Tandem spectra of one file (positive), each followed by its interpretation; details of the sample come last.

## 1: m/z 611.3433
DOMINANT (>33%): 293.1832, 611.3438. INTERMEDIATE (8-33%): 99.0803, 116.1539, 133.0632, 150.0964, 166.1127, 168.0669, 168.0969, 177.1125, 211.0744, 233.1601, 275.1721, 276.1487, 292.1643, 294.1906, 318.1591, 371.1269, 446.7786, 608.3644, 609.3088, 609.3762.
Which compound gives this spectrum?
C33H47N4O7+; most likely C33H46N4O7 as [M+H]+. No structure assigned. This scan alone may not settle the call. Elutes at 4.2 min.
Peaks: 611.3438 C33H47N4O7+ precursor; 318.1591 C20H20N3O+; 294.1906 C13H28NO6+; 293.1832 C16H25N2O3+; 292.1643 C15H22N3O3+; 276.1487 C18H18N3+; 233.1601 C9H21N4O3+; 211.0744 C14H11O2+; 168.0969 C4H14N3O4+; 168.0669 C11H8N2+•; 133.0632 C9H9O+; 99.0803 C6H11O+

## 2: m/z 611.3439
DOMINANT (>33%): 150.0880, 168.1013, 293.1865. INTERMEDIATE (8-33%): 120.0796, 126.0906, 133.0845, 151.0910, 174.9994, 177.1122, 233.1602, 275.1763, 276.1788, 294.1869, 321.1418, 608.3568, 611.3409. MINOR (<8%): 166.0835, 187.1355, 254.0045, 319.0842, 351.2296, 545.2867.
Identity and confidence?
C33H47N4O7+; most likely C33H46N4O7 as [M+H]+. No structure assigned. Class: Tetrapyrroles and derivatives. This scan alone may not settle the call. Elutes at 4.2 min.
Peaks: 611.3409 C33H47N4O7+ precursor; 351.2296 C24H31O2+; 321.1418 C16H21N2O5+; 275.1763 C21H23+; 233.1602 C9H21N4O3+; 168.1013 C9H14NO2+; 126.0906 C7H12NO+; 120.0796 C8H10N+

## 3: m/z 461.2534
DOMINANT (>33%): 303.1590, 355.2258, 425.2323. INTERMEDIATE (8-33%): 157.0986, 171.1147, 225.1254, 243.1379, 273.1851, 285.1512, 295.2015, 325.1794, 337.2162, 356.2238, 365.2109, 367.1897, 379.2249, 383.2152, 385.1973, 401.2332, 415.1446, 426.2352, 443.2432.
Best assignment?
C26H37O7+; most likely C26H36O7 as [M+H]+. No structure assigned. Elutes at 4.3 min.
Peaks: 443.2432 C26H35O6+ (H2O lost); 425.2323 C26H33O5+ (2 H2O lost); 401.2332 C24H33O5+ (C2H4O2 lost); 385.1973 C23H29O5+ (C3H8O2 lost); 379.2249 C25H31O3+ (CH6O4 lost); 367.1897 C23H27O4+ (C3H10O3 lost); 365.2109 C24H29O3+ (C2H8O4 lost); 355.2258 C23H31O3+; 337.2162 C23H29O2+; 325.1794 C21H25O3+; 303.1590 C18H23O4+; 273.1851 C18H25O2+; 243.1379 C16H19O2+; 225.1254 C16H17O+; 171.1147 C13H15+

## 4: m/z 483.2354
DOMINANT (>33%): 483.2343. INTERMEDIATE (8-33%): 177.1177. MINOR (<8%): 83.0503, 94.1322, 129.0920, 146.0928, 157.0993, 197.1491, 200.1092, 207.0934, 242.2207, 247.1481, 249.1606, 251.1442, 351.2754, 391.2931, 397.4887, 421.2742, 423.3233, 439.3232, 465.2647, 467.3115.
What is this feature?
The ion is C26H36NaO7+. Another ion of the same compound would help confirm this. Elutes at 4.3 min.

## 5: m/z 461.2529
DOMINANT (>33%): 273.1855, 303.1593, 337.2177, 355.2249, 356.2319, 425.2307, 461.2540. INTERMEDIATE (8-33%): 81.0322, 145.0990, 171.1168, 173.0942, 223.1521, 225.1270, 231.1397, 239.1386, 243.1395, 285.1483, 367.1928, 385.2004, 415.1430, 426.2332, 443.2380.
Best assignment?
C26H37O7+; most likely C26H36O7 as [M+H]+. No structure assigned. Elutes at 4.3 min.
Peaks: 461.2540 C26H37O7+ precursor; 443.2380 C26H35O6+ (H2O lost); 425.2307 C26H33O5+ (2 H2O lost); 385.2004 C23H29O5+ (C3H8O2 lost); 356.2319 C23H32O3+•; 355.2249 C23H31O3+; 303.1593 C18H23O4+; 285.1483 C18H21O3+; 273.1855 C18H25O2+; 225.1270 C16H17O+; 223.1521 C10H23O5+; 173.0942 C12H13O+; 171.1168 C13H15+; 81.0322 C5H5O+

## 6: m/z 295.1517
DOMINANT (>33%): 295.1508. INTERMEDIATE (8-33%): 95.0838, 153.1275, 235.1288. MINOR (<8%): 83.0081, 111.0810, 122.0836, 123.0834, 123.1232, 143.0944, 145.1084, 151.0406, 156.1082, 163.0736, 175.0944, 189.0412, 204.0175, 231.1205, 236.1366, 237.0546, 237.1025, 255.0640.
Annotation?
Best ion formula, uncertain: C14H24NaO5+. This scan alone may not settle the call. Elutes at 4.3 min.

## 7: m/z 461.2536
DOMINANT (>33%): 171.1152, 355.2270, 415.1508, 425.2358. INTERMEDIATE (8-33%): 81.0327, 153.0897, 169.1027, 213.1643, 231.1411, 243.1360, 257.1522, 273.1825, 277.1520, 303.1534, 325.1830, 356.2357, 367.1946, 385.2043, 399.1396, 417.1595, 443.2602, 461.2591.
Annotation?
Best ion formula, uncertain: C26H37O7+. This scan alone may not settle the call. Elutes at 4.3 min.

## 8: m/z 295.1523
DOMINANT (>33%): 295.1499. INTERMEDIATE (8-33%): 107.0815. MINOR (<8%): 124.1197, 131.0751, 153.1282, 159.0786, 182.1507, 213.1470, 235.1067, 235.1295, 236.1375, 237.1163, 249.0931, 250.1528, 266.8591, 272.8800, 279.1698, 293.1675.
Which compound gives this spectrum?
Best ion formula, uncertain: C14H24NaO5+. This scan alone may not settle the call. Elutes at 4.3 min.

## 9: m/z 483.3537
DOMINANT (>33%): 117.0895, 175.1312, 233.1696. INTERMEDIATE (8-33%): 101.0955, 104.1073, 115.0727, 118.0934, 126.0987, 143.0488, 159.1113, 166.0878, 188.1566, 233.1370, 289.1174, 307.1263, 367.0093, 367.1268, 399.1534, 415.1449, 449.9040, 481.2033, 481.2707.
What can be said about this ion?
[M+H]+ of C24H50O9, probably PPG (8), CC(O)COC(C)COC(C)COC(C)COC(C)COC(C)COC(C)COC(C)CO. Class: Organooxygen compounds. Elutes at 4.4 min.
Peaks: 233.1370 C11H21O5+; 175.1312 C9H19O3+; 143.0488 C10H7O+; 117.0895 C6H13O2+; 101.0955 C6H13O+
Candidates for C24H50O9 [M+H]+, with the chance of each: PPG (8), CC(O)COC(C)COC(C)COC(C)COC(C)COC(C)COC(C)COC(C)CO (0.83); other (0.17)

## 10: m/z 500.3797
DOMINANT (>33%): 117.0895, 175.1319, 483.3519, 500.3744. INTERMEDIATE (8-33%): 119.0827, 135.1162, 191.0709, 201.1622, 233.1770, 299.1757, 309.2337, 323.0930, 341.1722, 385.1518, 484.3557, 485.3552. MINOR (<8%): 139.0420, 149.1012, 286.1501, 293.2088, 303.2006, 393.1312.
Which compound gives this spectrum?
Best ion formula, uncertain: C24H54NO9+. Elutes at 4.4 min.
Peaks: 500.3744 C24H54NO9+ precursor; 483.3519 C24H51O9+ (NH3 lost); 286.1501 C10H24NO8+; 233.1770 C15H23NO+•; 201.1622 C15H21+; 175.1319 C9H19O3+; 135.1162 C10H15+; 117.0895 C6H13O2+

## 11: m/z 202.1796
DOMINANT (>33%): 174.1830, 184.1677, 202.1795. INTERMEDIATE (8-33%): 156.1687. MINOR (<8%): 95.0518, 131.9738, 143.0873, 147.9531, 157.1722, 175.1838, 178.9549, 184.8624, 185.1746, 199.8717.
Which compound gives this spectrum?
The ion is C11H24NO2+. This scan alone may not settle the call. Elutes at 4.4 min.

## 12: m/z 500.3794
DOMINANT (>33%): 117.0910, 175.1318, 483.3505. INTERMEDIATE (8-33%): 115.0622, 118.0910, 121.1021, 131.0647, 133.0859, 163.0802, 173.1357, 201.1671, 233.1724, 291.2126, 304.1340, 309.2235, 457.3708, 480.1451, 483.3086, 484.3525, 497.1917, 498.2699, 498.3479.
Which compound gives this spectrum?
[M+NH4]+ of C24H50O9; a weak lead is PPG (8), CC(O)COC(C)COC(C)COC(C)COC(C)COC(C)COC(C)COC(C)CO or something close to it. Elutes at 4.4 min.
Peaks: 483.3505 C24H51O9+ (NH3 lost); 309.2235 C15H33O6+; 233.1724 C12H25O4+; 175.1318 C9H19O3+; 133.0859 C6H13O3+; 117.0910 C6H13O2+
Candidates for C24H50O9 [M+NH4]+, with the chance of each: PPG (8), CC(O)COC(C)COC(C)COC(C)COC(C)COC(C)COC(C)COC(C)CO (0.47); other (0.53)

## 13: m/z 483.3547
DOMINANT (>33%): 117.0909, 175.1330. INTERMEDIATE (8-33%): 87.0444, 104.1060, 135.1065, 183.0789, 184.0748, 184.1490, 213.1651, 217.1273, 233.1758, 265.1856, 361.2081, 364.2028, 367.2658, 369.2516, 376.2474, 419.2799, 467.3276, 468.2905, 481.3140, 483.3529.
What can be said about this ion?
[M+H]+ of C24H50O9, probably PPG (8), CC(O)COC(C)COC(C)COC(C)COC(C)COC(C)COC(C)COC(C)CO. This scan alone may not settle the call. Elutes at 4.4 min.
Peaks: 483.3529 C24H51O9+ precursor; 367.2658 C18H39O7+; 183.0789 C13H11O+; 175.1330 C9H19O3+; 117.0909 C6H13O2+; 87.0444 C4H7O2+
Candidates for C24H50O9 [M+H]+, with the chance of each: PPG (8), CC(O)COC(C)COC(C)COC(C)COC(C)COC(C)COC(C)COC(C)CO (0.75); CC(O)COC(C)COC(C)COC(C)COCC(C)OCC(C)OCC(C)OCC(C)O (0.04); other (0.21)

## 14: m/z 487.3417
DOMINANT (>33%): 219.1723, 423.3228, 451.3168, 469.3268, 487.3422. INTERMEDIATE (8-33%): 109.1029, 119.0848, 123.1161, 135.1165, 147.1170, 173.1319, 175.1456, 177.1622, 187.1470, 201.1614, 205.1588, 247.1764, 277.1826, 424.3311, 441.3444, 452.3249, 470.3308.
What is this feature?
C30H47O5+; most likely C30H46O5 as [M+H]+. No structure assigned. Class: Prenol lipids. Elutes at 4.5 min.
Peaks: 487.3422 C30H47O5+ precursor; 469.3268 C30H45O4+ (H2O lost); 452.3249 C30H44O3+•; 451.3168 C30H43O3+ (2 H2O lost); 424.3311 C29H44O2+•; 423.3228 C29H43O2+ (CH2O2 + H2O lost); 219.1723 C15H23O+; 205.1588 C14H21O+; 201.1614 C15H21+; 187.1470 C14H19+; 177.1622 C13H21+; 173.1319 C13H17+; 147.1170 C11H15+; 135.1165 C10H15+; 123.1161 C9H15+; 119.0848 C9H11+

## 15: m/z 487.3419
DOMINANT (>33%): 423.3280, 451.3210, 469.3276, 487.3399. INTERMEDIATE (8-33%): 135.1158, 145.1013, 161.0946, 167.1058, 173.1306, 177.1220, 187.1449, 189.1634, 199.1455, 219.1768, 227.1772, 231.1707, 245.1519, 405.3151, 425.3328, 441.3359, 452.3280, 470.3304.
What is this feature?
C30H47O5+; most likely C30H46O5 as [M+H]+. No structure assigned. Class: Prenol lipids. Elutes at 4.5 min.
Peaks: 487.3399 C30H47O5+ precursor; 469.3276 C30H45O4+ (H2O lost); 452.3280 C30H44O3+•; 451.3210 C30H43O3+ (2 H2O lost); 441.3359 C29H45O3+ (CH2O2 lost); 405.3151 C29H41O+ (CH6O4 lost); 245.1519 C16H21O2+; 227.1772 C17H23+; 189.1634 C14H21+; 173.1306 C13H17+; 167.1058 C10H15O2+; 161.0946 C11H13O+; 145.1013 C11H13+; 135.1158 C10H15+
Candidates for C30H46O5 [M+H]+, with the chance of each: 2-Oxopomolic acid, CC1CCC2(C(=O)O)CCC3(C)C(=CCC4C5(C)CC(=O)C(O)C(C)(C)C5CCC43C)C2C1(C)O (0.07); Quillaic acid, CC1(C)CCC2(C(=O)O)C(O)CC3(C)C(=CCC4C5(C)CCC(O)C(C)(C=O)C5CCC43C)C2C1 (0.03); other (0.90)

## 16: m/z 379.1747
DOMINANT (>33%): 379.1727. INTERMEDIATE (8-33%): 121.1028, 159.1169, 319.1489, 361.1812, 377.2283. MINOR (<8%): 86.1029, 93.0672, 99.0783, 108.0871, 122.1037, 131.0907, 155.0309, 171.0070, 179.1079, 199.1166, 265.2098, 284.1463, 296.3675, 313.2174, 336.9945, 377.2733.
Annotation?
Best ion formula, uncertain: C18H28NaO7+. This scan alone may not settle the call. Elutes at 4.5 min.

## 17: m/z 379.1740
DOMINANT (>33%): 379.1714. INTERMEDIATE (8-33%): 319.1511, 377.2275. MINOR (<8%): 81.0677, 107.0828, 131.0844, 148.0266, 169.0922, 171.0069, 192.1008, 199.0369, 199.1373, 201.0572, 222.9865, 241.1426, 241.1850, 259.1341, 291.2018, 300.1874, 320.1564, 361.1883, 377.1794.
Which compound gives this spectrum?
Best ion formula, uncertain: C18H28NaO7+. This scan alone may not settle the call. Elutes at 4.5 min.

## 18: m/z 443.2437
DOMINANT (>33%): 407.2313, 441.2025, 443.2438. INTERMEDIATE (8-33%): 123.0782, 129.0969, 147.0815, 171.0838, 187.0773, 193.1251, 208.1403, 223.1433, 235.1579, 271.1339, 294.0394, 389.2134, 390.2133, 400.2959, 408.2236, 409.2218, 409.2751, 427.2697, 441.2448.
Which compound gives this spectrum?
Best ion formula, uncertain: C26H35O6+. This scan alone may not settle the call. Some main peaks are unassigned, so the spectrum may be mixed. Elutes at 4.5 min.

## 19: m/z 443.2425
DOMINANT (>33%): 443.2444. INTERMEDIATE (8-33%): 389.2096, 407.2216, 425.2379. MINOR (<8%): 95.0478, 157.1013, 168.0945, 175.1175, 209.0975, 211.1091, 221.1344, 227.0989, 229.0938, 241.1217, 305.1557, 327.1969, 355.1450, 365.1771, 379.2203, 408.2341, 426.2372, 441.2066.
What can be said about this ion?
Precursor loses 2 H2O to 407.2216, 3 H2O to 389.2096. Fragments with one fitting formula: 157.1013 C12H13+. Formula: undetermined. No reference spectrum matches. Elutes at 4.5 min.

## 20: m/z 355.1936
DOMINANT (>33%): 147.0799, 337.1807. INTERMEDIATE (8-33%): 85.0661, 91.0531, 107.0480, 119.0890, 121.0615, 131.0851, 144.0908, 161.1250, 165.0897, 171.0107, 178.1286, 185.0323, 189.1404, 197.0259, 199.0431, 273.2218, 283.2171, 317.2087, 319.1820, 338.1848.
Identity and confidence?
Precursor loses H2O to 337.1807. Fragments with one fitting formula: 131.0851 C10H11+. Candidate ion formulas, none certain: C14H28N4NaO5+ 0.14. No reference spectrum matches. Elutes at 4.5 min.

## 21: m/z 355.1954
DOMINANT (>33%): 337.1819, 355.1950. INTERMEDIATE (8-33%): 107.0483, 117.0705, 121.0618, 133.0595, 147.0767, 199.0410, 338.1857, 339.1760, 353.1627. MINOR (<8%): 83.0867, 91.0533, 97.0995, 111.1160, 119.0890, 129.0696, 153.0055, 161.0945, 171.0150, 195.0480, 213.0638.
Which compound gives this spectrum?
Fragments with one fitting formula: 129.0696 C10H9+, 117.0705 C9H9+, 111.1160 C8H15+, 97.0995 C7H13+. Candidate ion formulas, none certain: C14H28N4NaO5+ 0.08. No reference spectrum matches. Elutes at 4.5 min.

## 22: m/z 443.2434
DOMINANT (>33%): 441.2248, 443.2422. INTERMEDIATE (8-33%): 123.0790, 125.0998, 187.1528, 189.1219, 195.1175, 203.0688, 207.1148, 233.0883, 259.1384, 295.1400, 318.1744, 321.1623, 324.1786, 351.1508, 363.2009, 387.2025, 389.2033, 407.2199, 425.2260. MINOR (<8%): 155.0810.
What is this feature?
Best ion formula, uncertain: C26H35O6+. This scan alone may not settle the call. Elutes at 4.5 min.

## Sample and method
Species: Homo sapiens
Mass spectrometer: maXis
Study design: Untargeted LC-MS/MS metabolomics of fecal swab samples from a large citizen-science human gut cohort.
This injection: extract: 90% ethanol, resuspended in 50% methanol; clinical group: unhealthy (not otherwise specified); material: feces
Title: AmericanGut3K dataset
